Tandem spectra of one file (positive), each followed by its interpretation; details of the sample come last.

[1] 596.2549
126.0220:94[C2H8NO3S+] 159.1167:15[C12H15+] 199.1482:18[C15H19+] 208.0637:27[C7H14NO4S+] 209.1323:34[C16H17+] 213.1635:17[C16H21+] 227.1430:29[C16H19O+] 227.1783:13[C17H23+] 319.2411:37[C24H31+] 337.2516:75[C24H33O+] 338.2549:20 462.2669:100[C22H40NO9+] 463.2701:32 464.2770:12
Interpretation: Tentatively 3-Sulfocholyltaurine, CC(CCC(=O)NCCS(=O)(=O)O)C1CCC2C3C(O)CC4CC(OS(=O)(=O)O)CCC4(C)C3CC(O)C12C or a related isomer (C26H45NO10S2, [M+H]+). tR 5.3 min.
Candidates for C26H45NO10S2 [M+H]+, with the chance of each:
- 3-Sulfocholyltaurine, CC(CCC(=O)NCCS(=O)(=O)O)C1CCC2C3C(O)CC4CC(OS(=O)(=O)O)CCC4(C)C3CC(O)C12C 0.40
- CC(CCC(=O)NCCS(=O)(=O)O)C1CCC2C3C(OS(=O)(=O)O)CC4CC(O)CCC4(C)C3CC(O)C12C 0.13
- CC(CCC(=O)NCCS(=O)(=O)O)C1CCC2C3C(OS(=O)(=O)O)C(O)C4CC(O)CCC4(C)C3CCC12C 0.06
- none of these 0.41

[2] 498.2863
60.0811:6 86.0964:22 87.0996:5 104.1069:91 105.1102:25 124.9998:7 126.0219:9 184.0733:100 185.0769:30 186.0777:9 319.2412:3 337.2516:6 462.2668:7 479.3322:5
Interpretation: Low-mass fragments fit 104.1069 C5H14NO+, 86.0964 C5H12N+, 60.0811 C3H10N+. tR 5.3 min.

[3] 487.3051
81.0700:28[C6H9+] 95.0855:30[C7H11+] 107.0854:29[C8H11+] 109.1013:18[C8H13+] 119.0869:23 121.1013:24[C9H13+] 133.1012:21[C10H13+] 135.1170:26[C10H15+] 147.1169:18[C11H15+] 161.1326:19[C12H17+] 355.2627:24[C24H35O2+] 451.2924:25 469.2938:100[C29H41O5+] 470.2968:37
Interpretation: Best ion formula, uncertain: C29H43O6+. tR 5.3 min.
Candidates, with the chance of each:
- CC(CCC(=O)C(CCC(=O)O)C(=O)O)C1CCC2C3C(O)CC4CC(O)CCC4(C)C3CC(O)C12C as [M+H-2H2O]+ 0.07
- CC(CCC(=O)OC1C(=O)CCC1=O)C1CCC2C3C(O)CC4CC(O)CCC4(C)C3CC(O)C12C as [M+H-H2O]+ 0.06
- none of these 0.87

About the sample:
Source: Mus musculus
Acquired on: Q-Exactive
Preparation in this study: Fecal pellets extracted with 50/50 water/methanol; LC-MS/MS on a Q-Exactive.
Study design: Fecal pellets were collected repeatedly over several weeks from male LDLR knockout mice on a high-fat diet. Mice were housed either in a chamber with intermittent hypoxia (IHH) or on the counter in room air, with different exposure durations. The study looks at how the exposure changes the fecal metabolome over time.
Medium: high-fat diet
Extract: 50/50 water/methanol
Cage: 4
Setting: On counter
Time: collection 6
Latitude and longitude as deposited: 32.84 N, 117.26 W
Dose: 8 weeks
Genotype: LDLR knockout
Material: feces
Treatment: room air control
Title: Mouse Fecal Metabolites
